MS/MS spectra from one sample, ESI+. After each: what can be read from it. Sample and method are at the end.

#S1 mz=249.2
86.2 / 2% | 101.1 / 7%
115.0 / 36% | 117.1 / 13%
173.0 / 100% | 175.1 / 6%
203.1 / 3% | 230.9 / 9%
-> Tentative composition C13H29O4+. This spectrum alone may not be enough to confirm it. Retention time: 7.9 min. Collision energy 35.

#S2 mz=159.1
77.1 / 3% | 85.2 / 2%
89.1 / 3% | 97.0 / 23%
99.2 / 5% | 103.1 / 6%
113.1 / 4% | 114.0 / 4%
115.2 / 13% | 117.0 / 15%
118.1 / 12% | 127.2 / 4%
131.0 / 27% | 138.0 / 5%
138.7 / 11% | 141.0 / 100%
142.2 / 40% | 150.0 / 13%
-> Tentative composition C7H15N2O2+. This spectrum alone may not be enough to confirm it. Retention time: 8.2 min. Collision energy 35.

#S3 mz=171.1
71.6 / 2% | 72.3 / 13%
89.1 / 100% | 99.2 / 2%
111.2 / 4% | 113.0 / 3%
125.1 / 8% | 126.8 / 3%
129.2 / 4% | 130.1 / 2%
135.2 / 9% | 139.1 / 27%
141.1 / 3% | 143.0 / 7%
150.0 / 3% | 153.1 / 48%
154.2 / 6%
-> Tentative composition C8H15N2O2+. This spectrum alone may not be enough to confirm it. Retention time: 7.2 min. Collision energy 35.
